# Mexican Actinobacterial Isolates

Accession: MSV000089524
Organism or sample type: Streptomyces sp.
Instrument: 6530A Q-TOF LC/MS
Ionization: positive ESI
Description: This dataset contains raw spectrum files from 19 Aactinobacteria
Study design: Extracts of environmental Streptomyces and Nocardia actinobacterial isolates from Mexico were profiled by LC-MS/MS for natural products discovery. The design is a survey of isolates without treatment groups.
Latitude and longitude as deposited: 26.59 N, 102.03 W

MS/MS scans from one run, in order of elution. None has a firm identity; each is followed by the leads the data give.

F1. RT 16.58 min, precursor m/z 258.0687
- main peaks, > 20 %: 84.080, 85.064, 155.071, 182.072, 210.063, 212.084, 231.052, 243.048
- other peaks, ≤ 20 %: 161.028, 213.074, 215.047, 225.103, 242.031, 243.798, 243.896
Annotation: Precursor loses CH4S to 210.063.

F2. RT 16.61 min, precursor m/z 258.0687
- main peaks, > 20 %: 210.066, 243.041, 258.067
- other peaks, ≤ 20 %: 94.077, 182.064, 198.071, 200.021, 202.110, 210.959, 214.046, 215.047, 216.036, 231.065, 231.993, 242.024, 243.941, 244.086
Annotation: Best ion formula, uncertain: C13H12N3OS+. This ion alone may not settle the call.

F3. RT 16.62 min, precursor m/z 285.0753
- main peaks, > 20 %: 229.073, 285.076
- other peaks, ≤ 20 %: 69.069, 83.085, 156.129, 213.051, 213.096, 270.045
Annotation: Ion formula C16H13O5+; adduct and structure open. This scan alone may not settle the call.

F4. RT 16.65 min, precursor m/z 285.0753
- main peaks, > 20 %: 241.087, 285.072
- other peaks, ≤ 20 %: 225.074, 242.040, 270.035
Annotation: Ion formula C16H13O5+; adduct and structure open. This scan alone may not settle the call.

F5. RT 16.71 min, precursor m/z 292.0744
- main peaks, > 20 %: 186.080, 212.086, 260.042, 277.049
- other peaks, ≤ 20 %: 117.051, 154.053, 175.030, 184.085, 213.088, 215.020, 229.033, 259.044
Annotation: Best ion formula, uncertain: C13H14N3O3S+. This scan alone may not settle the call.

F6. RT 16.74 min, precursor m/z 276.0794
- main peaks, > 20 %: 210.065 [C12H8N3O+], 212.087, 242.039 [C12H8N3OS+], 243.044, 244.050, 258.072 [C13H12N3OS+]
- other peaks, ≤ 20 %: 157.071, 171.054 [C10H7N2O+], 181.064, 182.057, 187.078, 188.037, 196.047, 197.067, 199.032 [C11H7N2S+], 200.029, 203.057, 211.103, 215.050, 216.031, 226.043 [C12H8N3S+], 231.050, 259.078, 276.080 [C13H14N3O2S+ precursor]
Annotation: Tentatively Collismycin A, COc1cc(-c2ccccn2)nc(C=NO)c1SC (C13H13N3O2S, [M+H]+). (p = 0.63).
Chance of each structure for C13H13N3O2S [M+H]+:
- Collismycin A, COc1cc(-c2ccccn2)nc(C=NO)c1SC: 63%
- other: 37%

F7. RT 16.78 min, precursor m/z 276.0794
- main peaks, > 20 %: 210.063, 231.055, 242.038 [C12H8N3OS+], 243.045, 258.065
- other peaks, ≤ 20 %: 92.049, 130.030, 170.082, 181.060, 182.075, 183.077, 187.041, 189.045, 198.064 [C11H8N3O+], 198.860, 199.081, 200.025, 210.239, 212.080 [C12H10N3O+], 213.054, 214.097, 214.138, 215.047, 215.106, 216.031, 217.150, 226.039, 228.902, 228.950, 244.044, 258.162, 261.043, 276.077 [C13H14N3O2S+ precursor]
Annotation: Tentatively Collismycin A, COc1cc(-c2ccccn2)nc(C=NO)c1SC (C13H13N3O2S, [M+H]+). This scan alone may not settle the call. (p = 0.54).
Chance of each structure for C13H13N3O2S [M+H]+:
- Collismycin A, COc1cc(-c2ccccn2)nc(C=NO)c1SC: 54%
- other: 46%

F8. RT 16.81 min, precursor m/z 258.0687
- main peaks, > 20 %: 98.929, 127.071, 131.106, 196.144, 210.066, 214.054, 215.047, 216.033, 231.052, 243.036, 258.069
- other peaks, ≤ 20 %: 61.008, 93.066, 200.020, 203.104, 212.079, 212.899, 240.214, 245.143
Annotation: Best ion formula, uncertain: C13H12N3OS+. This ion alone may not settle the call. Much of the strong signal is not assigned to this ion.

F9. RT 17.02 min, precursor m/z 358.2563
- main peaks, > 20 %: 102.091 [C5H12NO+], 119.051 [C8H7O+], 123.112
- other peaks, ≤ 20 %: 62.059 [C2H8NO+], 101.019, 358.261 [C19H36NO5+ precursor]
Annotation: Best ion formula, uncertain: C19H36NO5+. This scan alone may not settle the call. (p = 0.56)

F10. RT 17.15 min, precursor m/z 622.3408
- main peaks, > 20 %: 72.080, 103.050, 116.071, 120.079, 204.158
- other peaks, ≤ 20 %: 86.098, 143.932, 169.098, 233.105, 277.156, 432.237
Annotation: By mass alone: 116.071 C5H10NO2+, 72.080 C4H10N+.

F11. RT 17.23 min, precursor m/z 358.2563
- main peaks, > 20 %: 102.090 [C5H12NO+]
- other peaks, ≤ 20 %: 67.053 [C5H7+], 84.078, 137.062, 188.088, 202.104, 217.123
Annotation: Likely formula C19H35NO5 ([M+H]+, ion C19H36NO5+). This scan alone may not settle the call. (p = 0.73)

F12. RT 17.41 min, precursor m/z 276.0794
- main peaks, > 20 %: 69.032, 157.071, 216.032, 226.043 [C12H8N3S+], 231.053, 242.038 [C12H8N3OS+], 243.047, 244.051 [C12H10N3OS+], 276.083 [C13H14N3O2S+ precursor]
- other peaks, ≤ 20 %: 142.054, 155.059 [C10H7N2+], 171.057, 179.070, 181.056, 187.032 [C10H7N2S+], 189.056, 198.062, 199.090, 201.038 [C12H9OS+], 210.067 [C12H8N3O+], 215.043, 243.837, 244.725, 244.894, 246.044, 258.071 [C13H12N3OS+]
Annotation: Best ion formula, uncertain: C13H14N3O2S+. Likely class: Pyridines and derivatives. (p = 0.80)

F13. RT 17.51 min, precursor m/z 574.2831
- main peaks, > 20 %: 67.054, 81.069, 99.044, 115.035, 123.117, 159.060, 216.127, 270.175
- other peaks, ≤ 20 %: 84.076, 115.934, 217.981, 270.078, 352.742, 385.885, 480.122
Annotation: Best ion formula, uncertain: C27H44NO12+. This scan alone may not settle the call. Much of the strong signal is not assigned to this ion.

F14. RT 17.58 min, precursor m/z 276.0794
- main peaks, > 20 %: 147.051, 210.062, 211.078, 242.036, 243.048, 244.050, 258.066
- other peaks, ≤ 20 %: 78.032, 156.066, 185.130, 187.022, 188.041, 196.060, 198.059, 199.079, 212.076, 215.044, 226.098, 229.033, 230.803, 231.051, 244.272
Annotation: Best ion formula, uncertain: C13H14N3O2S+.

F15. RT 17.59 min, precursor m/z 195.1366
- main peaks, > 20 %: 81.070 [C6H9+], 93.073, 95.088, 112.954, 135.117 [C10H15+], 149.126, 177.122
- other peaks, ≤ 20 %: 105.068 [C8H9+], 109.099
Annotation: Best ion formula, uncertain: C12H19O2+. (p = 0.87)

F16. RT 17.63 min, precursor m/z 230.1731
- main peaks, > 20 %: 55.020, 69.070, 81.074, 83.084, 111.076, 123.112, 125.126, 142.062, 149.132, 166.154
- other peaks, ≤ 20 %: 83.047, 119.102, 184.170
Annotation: Ion formula C12H24NO3+; adduct and structure open. This scan alone may not settle the call. Much of the strong signal is not assigned to this ion.
